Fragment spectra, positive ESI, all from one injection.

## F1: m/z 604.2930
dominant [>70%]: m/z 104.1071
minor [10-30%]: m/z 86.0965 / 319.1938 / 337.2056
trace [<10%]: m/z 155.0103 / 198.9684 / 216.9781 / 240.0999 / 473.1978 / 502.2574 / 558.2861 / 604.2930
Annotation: Low-mass fragments fit 104.1071 C5H14NO+, 86.0965 C5H12N+. RT = 5.9 min

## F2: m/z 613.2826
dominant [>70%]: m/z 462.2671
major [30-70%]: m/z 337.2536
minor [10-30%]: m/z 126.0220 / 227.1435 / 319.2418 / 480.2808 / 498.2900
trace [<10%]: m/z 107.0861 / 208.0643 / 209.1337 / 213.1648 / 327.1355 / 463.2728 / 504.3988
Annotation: Ion formula C26H49N2O10S2+; adduct and structure open. RT = 5.7 min

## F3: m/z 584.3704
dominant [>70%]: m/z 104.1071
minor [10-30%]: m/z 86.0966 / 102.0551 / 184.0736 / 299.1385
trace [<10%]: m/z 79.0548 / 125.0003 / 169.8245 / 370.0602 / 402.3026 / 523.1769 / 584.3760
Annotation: Ion formula probably C31H55NO7P+. (p = 0.78). RT = 6.0 min.
Peaks:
- 79.0548 C6H7+
- 86.0966 C5H12N+
- 102.0551 C4H8NO2+
- 104.1071 C5H14NO+
- 125.0003 C2H6O4P+
- 184.0736 C5H15NO4P+
- 584.3760 C31H55NO7P+ precursor

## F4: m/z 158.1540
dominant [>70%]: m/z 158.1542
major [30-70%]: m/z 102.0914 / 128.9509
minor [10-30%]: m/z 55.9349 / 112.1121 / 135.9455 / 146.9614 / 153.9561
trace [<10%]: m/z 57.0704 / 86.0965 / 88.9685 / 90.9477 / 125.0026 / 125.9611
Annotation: Ion C9H20NO+, likely [M+H]+ of C9H19NO; structure open. RT = 6.1 min

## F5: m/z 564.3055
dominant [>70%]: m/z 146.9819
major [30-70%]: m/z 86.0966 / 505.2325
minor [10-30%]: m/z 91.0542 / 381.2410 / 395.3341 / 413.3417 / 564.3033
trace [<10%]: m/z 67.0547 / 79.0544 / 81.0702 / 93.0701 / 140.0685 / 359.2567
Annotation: Likely the lipid LPC 20:5 (C28H48NO7P, [M+Na]+). (p = 0.80). RT = 5.7 min.
Peaks:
- 67.0547 C5H7+
- 79.0544 C6H7+
- 81.0702 C6H9+
- 86.0966 C5H12N+
- 91.0542 C7H7+
- 93.0701 C7H9+
- 140.0685 C5H11NNaO2+
- 146.9819 C2H5NaO4P+
- 359.2567 C21H36NaO3+
- 505.2325 C25H39NaO7P+ loss of C3H9N
- 564.3033 C28H48NNaO7P+ precursor

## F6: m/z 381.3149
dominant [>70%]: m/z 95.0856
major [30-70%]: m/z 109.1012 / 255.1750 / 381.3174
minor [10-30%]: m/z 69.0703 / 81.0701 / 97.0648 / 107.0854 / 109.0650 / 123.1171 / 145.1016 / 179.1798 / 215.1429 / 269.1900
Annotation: Ion formula probably C27H41O+. (p = 0.61). RT = 5.7 min.
Peaks:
- 69.0703 C5H9+
- 81.0701 C6H9+
- 95.0856 C7H11+
- 97.0648 C6H9O+
- 107.0854 C8H11+
- 109.0650 C7H9O+
- 109.1012 C8H13+
- 123.1171 C9H15+
- 145.1016 C11H13+
- 179.1798 C13H23+
- 215.1429 C15H19O+ loss of C12H22
- 255.1750 C18H23O+ loss of C9H18
- 269.1900 C19H25O+ loss of C8H16
- 381.3174 C27H41O+ precursor

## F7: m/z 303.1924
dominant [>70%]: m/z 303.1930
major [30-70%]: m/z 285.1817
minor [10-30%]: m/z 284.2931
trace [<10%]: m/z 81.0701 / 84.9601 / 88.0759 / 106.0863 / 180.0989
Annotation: Neutral losses: H2O to 285.1817. Ranked ion formulas (unconfirmed): C14H27N2O5+ (score 0.70, explains 76%). If right, neutral C14H26N2O5, [M+H]+. Assuming C14H27N2O5+: assigned ions: 285.1817 C14H25N2O4+, 106.0863 C4H12NO2+, 88.0759 C4H10NO+, 81.0701 C6H9+. RT = 5.8 min

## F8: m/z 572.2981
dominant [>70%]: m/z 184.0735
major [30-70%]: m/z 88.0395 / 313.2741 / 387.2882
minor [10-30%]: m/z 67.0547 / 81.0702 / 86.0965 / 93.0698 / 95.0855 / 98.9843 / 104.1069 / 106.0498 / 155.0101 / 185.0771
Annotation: Tentatively the lipid LPS 22:5 (C28H46NO9P, [M+H]+). (p = 0.64). RT = 6.1 min.
Peaks:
- 67.0547 C5H7+
- 81.0702 C6H9+
- 86.0965 C5H12N+
- 88.0395 C3H6NO2+
- 93.0698 C7H9+
- 95.0855 C7H11+
- 98.9843 H4O4P+
- 104.1069 C5H14NO+
- 106.0498 C3H8NO3+
- 155.0101 C3H8O5P+
- 184.0735 C5H15NO4P+
- 313.2741 C19H37O3+

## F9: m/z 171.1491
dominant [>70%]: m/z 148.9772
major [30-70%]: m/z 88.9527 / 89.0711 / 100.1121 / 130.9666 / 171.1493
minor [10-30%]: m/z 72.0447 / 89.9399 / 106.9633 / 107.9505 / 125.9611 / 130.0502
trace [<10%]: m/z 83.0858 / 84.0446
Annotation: Ion formula C9H19N2O+; adduct and structure open. A better scan would help confirm this. Some main peaks are unassigned, so the spectrum may be mixed. RT = 5.8 min

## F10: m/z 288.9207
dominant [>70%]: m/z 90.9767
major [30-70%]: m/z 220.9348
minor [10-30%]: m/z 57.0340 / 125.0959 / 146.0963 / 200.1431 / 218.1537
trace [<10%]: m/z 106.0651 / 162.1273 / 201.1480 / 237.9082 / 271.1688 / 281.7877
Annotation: Likely inorganic or metal-containing ion. A better scan would help confirm this. (p = 0.75). RT = 5.6 min

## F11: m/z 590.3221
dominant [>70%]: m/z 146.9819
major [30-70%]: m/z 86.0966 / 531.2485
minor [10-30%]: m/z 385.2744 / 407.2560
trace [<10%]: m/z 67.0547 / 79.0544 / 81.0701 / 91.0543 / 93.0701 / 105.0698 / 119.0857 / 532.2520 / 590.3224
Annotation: Tentatively the lipid LPC 22:6 (C30H50NO7P, [M+Na]+). (p = 0.60). RT = 6.0 min.
Peaks:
- 67.0547 C5H7+
- 79.0544 C6H7+
- 81.0701 C6H9+
- 86.0966 C5H12N+
- 91.0543 C7H7+
- 93.0701 C7H9+
- 105.0698 C8H9+
- 119.0857 C9H11+
- 146.9819 C2H5NaO4P+
- 385.2744 C25H37O3+
- 531.2485 C27H41NaO7P+ loss of C3H9N
- 590.3224 C30H50NNaO7P+ precursor

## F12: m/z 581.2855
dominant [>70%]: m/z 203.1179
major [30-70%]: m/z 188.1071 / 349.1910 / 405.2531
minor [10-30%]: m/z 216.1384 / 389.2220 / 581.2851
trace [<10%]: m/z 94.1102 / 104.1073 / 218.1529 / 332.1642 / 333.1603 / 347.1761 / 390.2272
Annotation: Neutral losses: C6H8O6 to 405.2531. Low-mass fragments fit 104.1073 C5H14NO+. Ranked ion formulas (unconfirmed): C32H41N2O8+ (score 0.37, explains 92%). RT = 5.8 min

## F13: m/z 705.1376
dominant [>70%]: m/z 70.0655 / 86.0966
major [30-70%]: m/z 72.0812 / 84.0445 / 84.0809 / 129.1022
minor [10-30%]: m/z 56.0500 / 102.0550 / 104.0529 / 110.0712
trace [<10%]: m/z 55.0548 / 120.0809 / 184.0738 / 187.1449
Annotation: Low-mass fragments fit 129.1022 C6H13N2O+, 120.0809 C8H10N+, 110.0712 C5H8N3+, 102.0550 C4H8NO2+, 86.0966 C5H12N+, 84.0809 C5H10N+, 84.0445 C4H6NO+, 72.0812 C4H10N+, 70.0655 C4H8N+, 56.0500 C3H6N+, 55.0548 C4H7+. RT = 5.9 min

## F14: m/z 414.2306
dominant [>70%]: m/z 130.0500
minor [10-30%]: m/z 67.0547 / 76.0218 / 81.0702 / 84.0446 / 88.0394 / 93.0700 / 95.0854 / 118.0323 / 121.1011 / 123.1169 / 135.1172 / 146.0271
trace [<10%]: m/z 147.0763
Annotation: Ion formula probably C21H36NO5S+. Class: Carboxylic acids and derivatives. (p = 0.60). RT = 6.0 min.
Peaks:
- 67.0547 C5H7+
- 76.0218 C2H6NS+
- 81.0702 C6H9+
- 84.0446 C4H6NO+
- 88.0394 C3H6NO2+
- 93.0700 C7H9+
- 95.0854 C7H11+
- 118.0323 C4H8NOS+
- 121.1011 C9H13+
- 123.1169 C9H15+
- 130.0500 C5H8NO3+
- 135.1172 C10H15+
- 146.0271 C5H8NO2S+

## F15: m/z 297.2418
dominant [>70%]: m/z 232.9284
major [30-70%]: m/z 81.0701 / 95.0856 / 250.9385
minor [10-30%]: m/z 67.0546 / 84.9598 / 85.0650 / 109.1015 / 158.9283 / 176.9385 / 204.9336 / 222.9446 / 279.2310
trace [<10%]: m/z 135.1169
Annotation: Likely inorganic or metal-containing ion. (p = 0.80). RT = 6.1 min

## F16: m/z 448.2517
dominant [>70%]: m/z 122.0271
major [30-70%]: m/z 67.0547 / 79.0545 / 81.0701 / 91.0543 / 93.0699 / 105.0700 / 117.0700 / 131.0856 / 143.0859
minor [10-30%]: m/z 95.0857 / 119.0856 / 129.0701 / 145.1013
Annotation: Ion formula probably C25H38NO4S+. (p = 0.53). RT = 5.6 min.
Peaks:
- 67.0547 C5H7+
- 79.0545 C6H7+
- 81.0701 C6H9+
- 91.0543 C7H7+
- 93.0699 C7H9+
- 95.0857 C7H11+
- 105.0700 C8H9+
- 117.0700 C9H9+
- 119.0856 C9H11+
- 122.0271 C3H8NO2S+
- 129.0701 C10H9+
- 131.0856 C10H11+
- 143.0859 C11H11+
- 145.1013 C11H13+

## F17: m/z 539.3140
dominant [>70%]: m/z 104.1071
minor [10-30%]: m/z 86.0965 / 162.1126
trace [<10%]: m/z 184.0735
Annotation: Low-mass fragments fit 162.1126 C7H16NO3+, 104.1071 C5H14NO+, 86.0965 C5H12N+. RT = 6.0 min

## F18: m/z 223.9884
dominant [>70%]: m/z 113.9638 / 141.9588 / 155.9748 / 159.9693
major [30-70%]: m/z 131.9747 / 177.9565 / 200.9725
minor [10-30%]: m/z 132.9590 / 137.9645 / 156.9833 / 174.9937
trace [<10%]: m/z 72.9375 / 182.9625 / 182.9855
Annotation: Likely inorganic or metal-containing ion. (p = 0.80). RT = 5.6 min

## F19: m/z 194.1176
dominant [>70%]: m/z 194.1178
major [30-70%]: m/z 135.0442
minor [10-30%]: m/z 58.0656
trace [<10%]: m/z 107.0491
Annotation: Tentatively (4-carboxyphenyl)methyl-trimethylazanium, C[N+](C)(C)Cc1ccc(C(=O)O)cc1 (C11H16NO2, [M]+). (p = 0.58). RT = 5.9 min.
Structure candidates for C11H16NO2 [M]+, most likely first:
- 0.58 (4-carboxyphenyl)methyl-trimethylazanium, C[N+](C)(C)Cc1ccc(C(=O)O)cc1
- 0.06 (3-carboxyphenyl)methyl-trimethylazanium, C[N+](C)(C)Cc1cccc(C(=O)O)c1
- 0.36 something else
Peaks:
- 58.0656 C3H8N+ loss of C8H8O2
- 135.0442 C8H7O2+ loss of C3H9N
- 194.1178 C11H16NO2+ precursor

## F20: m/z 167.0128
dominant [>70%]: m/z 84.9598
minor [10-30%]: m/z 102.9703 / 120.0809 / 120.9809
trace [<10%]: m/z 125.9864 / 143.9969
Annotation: Reads as calcium adduct ion (CaC5H7N2O2+). (p = 0.86). RT = 6.0 min

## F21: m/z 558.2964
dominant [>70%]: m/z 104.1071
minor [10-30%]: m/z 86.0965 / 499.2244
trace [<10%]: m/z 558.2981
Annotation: Tentatively the lipid LPC 18:2 (C26H50NO7P, [M+K]+). (p = 0.58). RT = 6.0 min.
Peaks:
- 86.0965 C5H12N+
- 104.1071 C5H14NO+
- 499.2244 C23H41KO7P+ loss of C3H9N
- 558.2981 C26H50KNO7P+ precursor

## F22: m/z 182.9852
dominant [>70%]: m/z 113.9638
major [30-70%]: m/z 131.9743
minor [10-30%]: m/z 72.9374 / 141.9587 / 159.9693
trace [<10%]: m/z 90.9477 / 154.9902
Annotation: Likely inorganic or metal-containing ion. (p = 0.80). RT = 5.7 min

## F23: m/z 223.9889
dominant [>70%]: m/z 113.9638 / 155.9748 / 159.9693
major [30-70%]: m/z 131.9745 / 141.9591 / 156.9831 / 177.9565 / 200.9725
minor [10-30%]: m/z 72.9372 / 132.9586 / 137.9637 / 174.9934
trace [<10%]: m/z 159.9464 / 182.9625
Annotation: Likely inorganic or metal-containing ion. (p = 0.80). RT = 6.1 min

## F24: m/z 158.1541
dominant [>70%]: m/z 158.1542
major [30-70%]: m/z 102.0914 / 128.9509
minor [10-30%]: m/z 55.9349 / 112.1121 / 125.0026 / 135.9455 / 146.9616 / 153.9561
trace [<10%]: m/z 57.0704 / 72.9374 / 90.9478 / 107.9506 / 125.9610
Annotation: Ion C9H20NO+, likely [M+H]+ of C9H19NO; structure open. RT = 5.6 min

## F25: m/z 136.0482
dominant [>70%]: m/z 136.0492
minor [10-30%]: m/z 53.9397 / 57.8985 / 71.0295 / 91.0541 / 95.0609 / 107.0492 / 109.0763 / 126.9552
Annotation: Ion formula probably C4H7N3NaO+. Another ion of the same compound would help confirm this. RT = 6.0 min

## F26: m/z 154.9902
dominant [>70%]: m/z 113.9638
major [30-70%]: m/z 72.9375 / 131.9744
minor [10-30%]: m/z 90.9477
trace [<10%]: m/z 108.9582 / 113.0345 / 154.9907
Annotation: Likely inorganic or metal-containing ion. (p = 0.80). RT = 5.8 min

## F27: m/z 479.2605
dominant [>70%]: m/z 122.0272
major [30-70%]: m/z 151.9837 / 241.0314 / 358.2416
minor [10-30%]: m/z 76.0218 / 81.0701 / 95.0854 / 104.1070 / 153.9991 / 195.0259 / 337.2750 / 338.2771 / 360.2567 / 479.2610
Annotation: Likely CCCCCCCCCCCCCCCC(=O)NC(CSSCC(N)C(=O)O)C(=O)O or a close isomer (C22H42N2O5S2, [M+H]+). Class: Carboxylic acids and derivatives. (p = 0.74). RT = 6.1 min.
Structure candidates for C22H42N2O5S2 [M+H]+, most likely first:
- 0.74 CCCCCCCCCCCCCCCC(=O)NC(CSSCC(N)C(=O)O)C(=O)O
- 0.26 something else
Peaks:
- 76.0218 C2H6NS+
- 81.0701 C6H9+
- 95.0854 C7H11+
- 104.1070 C5H14NO+
- 122.0272 C3H8NO2S+
- 151.9837 C3H6NO2S2+
- 153.9991 C3H8NO2S2+
- 337.2750 C21H37O3+ loss of CH6N2O2S2
- 358.2416 C19H36NO3S+ loss of C3H7NO2S
- 360.2567 C19H38NO3S+ loss of C3H5NO2S
- 479.2610 C22H43N2O5S2+ precursor

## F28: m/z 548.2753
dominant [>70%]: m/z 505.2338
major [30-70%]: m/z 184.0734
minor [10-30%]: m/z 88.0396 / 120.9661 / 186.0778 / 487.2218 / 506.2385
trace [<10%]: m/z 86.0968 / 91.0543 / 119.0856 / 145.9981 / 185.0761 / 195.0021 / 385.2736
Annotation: Likely the lipid LPE 22:6 (C27H44NO7P, [M+Na]+). A better scan would help confirm this. (p = 0.75). RT = 6.0 min.
Peaks:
- 86.0968 C5H12N+
- 88.0396 C3H6NO2+
- 91.0543 C7H7+
- 119.0856 C9H11+
- 145.9981 C2H6NNaO3P+
- 385.2736 C25H37O3+ loss of C2H7NNaO4P
- 487.2218 C25H37NaO6P+ loss of C2H7NO
- 505.2338 C25H39NaO7P+ loss of C2H5N

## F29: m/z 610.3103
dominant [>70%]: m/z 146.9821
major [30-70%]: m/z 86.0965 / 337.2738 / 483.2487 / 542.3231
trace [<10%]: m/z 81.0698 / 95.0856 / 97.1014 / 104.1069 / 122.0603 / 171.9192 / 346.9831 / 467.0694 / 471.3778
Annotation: Low-mass fragments fit 122.0603 C7H8NO+, 104.1069 C5H14NO+, 97.1014 C7H13+, 95.0856 C7H11+, 86.0965 C5H12N+, 81.0698 C6H9+. RT = 5.9 min
